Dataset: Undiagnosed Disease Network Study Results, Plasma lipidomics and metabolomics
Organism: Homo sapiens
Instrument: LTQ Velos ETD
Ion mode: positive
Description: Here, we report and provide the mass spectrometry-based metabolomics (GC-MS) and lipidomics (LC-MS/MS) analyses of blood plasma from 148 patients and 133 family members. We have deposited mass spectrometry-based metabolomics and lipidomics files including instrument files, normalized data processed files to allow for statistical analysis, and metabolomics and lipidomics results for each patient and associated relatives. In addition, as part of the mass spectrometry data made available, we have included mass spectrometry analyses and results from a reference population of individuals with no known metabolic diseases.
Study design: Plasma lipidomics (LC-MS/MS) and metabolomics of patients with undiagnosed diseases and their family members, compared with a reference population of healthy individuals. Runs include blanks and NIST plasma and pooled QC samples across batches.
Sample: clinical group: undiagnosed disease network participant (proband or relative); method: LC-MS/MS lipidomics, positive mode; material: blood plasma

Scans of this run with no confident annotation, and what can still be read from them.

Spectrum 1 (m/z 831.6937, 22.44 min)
184.0735 100 C5H15NO4P+
185.0771 7
124.9999 4
Assignment: Likely formula C47H95N2O7P ([M+H]+, ion C47H96N2O7P+). (p = 0.85)

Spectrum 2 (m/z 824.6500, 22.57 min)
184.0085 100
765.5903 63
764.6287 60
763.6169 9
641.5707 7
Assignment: Best ion formula, uncertain: C48H91NO7P+. A better scan would help confirm this.

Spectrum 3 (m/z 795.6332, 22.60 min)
612.5693 100
736.5631 36 C41H80NNaO6P+ (C3H9N lost)
613.5734 30
146.9821 19 C2H5NaO4P+
737.5661 12
Assignment: Likely formula C44H89N2O6P ([M+Na]+, ion C44H89N2NaO6P+). Class: Sphingolipids. (p = 0.78)

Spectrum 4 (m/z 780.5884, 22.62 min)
392.2590 100 C26H34NO2+
389.4294 46
762.5779 12 C45H81NO6P+ (H2O lost)
639.5295 4
294.2835 3
Assignment: Best ion formula, uncertain: C45H83NO7P+. (p = 0.66)

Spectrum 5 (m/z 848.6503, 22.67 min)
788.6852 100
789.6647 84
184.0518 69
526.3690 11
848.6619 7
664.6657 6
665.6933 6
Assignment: Best ion formula, uncertain: C50H91NO7P+. A better scan would help confirm this.

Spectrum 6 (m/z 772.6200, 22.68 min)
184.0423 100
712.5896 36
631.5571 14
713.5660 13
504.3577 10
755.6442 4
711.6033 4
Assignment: Best ion formula, uncertain: C44H87NO7P+. A better scan would help confirm this.

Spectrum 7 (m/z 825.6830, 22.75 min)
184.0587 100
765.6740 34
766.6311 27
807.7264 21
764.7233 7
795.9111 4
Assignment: Composition C48H94N2O6P+; not identified further. A better scan would help confirm this.

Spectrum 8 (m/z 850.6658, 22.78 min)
184.0603 100 C8H10NO4+
Assignment: A weak lead: PC 42:3, C50H94NO8P, [M+H-H2O]+. A better scan would help confirm this. (p = 0.66)

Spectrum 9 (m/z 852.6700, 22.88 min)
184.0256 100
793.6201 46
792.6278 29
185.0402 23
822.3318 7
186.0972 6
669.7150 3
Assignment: Best ion formula, uncertain: C50H93NO7P+. What was isolated is the M+2 isotope of that ion.

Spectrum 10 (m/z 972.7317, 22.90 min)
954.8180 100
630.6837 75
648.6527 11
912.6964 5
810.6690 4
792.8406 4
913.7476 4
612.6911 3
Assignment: Composition C54H102NO13+; not identified further. A better scan would help confirm this.

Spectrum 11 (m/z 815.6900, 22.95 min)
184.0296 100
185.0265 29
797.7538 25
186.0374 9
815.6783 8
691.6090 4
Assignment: Best ion formula, uncertain: C47H94N2O6P+. What was isolated is the M+2 isotope of that ion.

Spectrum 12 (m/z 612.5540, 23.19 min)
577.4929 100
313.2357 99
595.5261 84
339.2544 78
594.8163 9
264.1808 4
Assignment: Composition C37H74NO5+; not identified further. A better scan would help confirm this.

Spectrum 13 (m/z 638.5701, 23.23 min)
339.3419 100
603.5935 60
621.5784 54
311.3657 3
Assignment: Composition C39H76NO5+; not identified further. A better scan would help confirm this. Much of the strong signal is not assigned to this ion.

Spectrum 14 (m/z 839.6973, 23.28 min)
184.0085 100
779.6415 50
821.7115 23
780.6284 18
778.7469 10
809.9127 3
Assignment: Best ion formula, uncertain: C49H96N2O6P+. A better scan would help confirm this.

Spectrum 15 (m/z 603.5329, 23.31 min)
603.5349 100 C39H71O4+ precursor
95.0854 89 C7H11+
121.1012 66 C9H13+
109.1011 65 C8H13+
135.1169 62 C10H15+
97.1010 52 C7H13+
236.2375 44
265.2534 42 C18H33O+
149.1327 35 C11H17+
123.1169 27 C9H15+
Assignment: Likely formula C39H72O5 ([M+H-H2O]+, ion C39H71O4+). Class: Glycerolipids. (p = 0.87)

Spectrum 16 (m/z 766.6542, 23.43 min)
586.6289 100 C41H80N+
264.2700 63 C18H34N+
604.6085 29
588.5982 16
641.6312 6
574.6321 5
236.2237 5
Assignment: Probably HexCer 40:1;O2, C46H89NO8, as [M+H-H2O]+. (p = 0.72)

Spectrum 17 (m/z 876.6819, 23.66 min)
184.0278 100 C8H9O3P+•
526.3400 21 C29H51O6P+•
816.6671 10 C50H91NO5P+ (C2H4O2 lost)
590.5472 6
817.7563 6
Assignment: Best ion formula, uncertain: C52H95NO7P+. A better scan would help confirm this. (p = 0.75)

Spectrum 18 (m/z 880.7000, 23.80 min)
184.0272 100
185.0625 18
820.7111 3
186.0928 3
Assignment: Best ion formula, uncertain: C52H97NO7P+. What was isolated is the M+2 isotope of that ion.

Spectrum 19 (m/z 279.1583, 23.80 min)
149.0234 100 C8H5O3+
262.1808 6
Assignment: Likely formula C16H22O4 ([M+H]+, ion C16H23O4+). Class: Benzene and substituted derivatives. (p = 0.84).
Structure candidates for C16H22O4 [M+H]+, most likely first: Dibutyl phthalate, CCCCOC(=O)c1ccccc1C(=O)OCCCC 0.30; Diisobutyl phthalate, CC(C)COC(=O)c1ccccc1C(=O)OCC(C)C 0.07; Octyl hydrogen phthalate, CCCCCCCCOC(=O)c1ccccc1C(=O)O 0.06; other 0.57

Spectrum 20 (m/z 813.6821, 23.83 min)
184.0150 100 C7H7NO3P+
795.7233 19
753.6767 10
754.7017 3
Assignment: Best ion formula, uncertain: C47H94N2O6P+. A better scan would help confirm this. (p = 0.69)

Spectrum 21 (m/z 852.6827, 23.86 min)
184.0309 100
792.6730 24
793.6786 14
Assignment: Probably PC O-42:4, C50H94NO7P, as [M+H]+. A better scan would help confirm this. (p = 0.72)

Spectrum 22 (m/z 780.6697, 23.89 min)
600.5940 100 C37H78NO4+
264.2164 55 C13H30NO4+
618.6037 30
602.6135 16
250.2218 9
655.6362 7 C45H83O2+
588.6071 4 C40H78NO+
737.5612 4
354.3570 3
Assignment: Likely formula C47H91NO8 ([M+H-H2O]+, ion C47H90NO7+). Class: Sphingolipids. A better scan would help confirm this. (p = 0.92)

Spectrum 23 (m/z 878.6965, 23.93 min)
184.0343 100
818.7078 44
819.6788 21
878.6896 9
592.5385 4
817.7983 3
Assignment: Best ion formula, uncertain: C52H97NO7P+. A better scan would help confirm this. Much of the strong signal is not assigned to this ion.

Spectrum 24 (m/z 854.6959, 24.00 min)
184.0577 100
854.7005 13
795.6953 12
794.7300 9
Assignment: Best ion formula, uncertain: C50H97NO7P+. A better scan would help confirm this.

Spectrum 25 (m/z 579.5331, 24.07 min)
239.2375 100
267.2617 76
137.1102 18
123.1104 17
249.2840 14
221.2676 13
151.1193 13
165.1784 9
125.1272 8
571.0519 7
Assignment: Best ion formula, uncertain: C37H71O4+.

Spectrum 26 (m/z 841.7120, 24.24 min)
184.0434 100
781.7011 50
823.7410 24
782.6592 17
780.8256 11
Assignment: Probably SM 44:2;O2, C49H97N2O6P, as [M+H]+. A better scan would help confirm this. (p = 0.76)

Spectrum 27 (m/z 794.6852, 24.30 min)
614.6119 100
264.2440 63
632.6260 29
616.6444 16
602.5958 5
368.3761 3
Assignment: Best ion formula, uncertain: C48H92NO7+. A better scan would help confirm this.

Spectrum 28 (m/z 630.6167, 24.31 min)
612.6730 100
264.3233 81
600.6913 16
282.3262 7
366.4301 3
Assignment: Best ion formula, uncertain: C42H80NO2+. A better scan would help confirm this. Much of the strong signal is not assigned to this ion.

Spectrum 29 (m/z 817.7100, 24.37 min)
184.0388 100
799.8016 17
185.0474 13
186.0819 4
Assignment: Best ion formula, uncertain: C47H98N2O6P+. This ion alone may not settle the call.

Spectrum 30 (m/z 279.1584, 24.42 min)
149.0234 100 C8H5O3+
262.1806 5
Assignment: Likely formula C16H22O4 ([M+H]+, ion C16H23O4+). Class: Benzene and substituted derivatives. (p = 0.77).
Structure candidates for C16H22O4 [M+H]+, most likely first: Dibutyl phthalate, CCCCOC(=O)c1ccccc1C(=O)OCCCC 0.27; Diisobutyl phthalate, CC(C)COC(=O)c1ccccc1C(=O)OCC(C)C 0.06; Octyl hydrogen phthalate, CCCCCCCCOC(=O)c1ccccc1C(=O)O 0.05; other 0.62
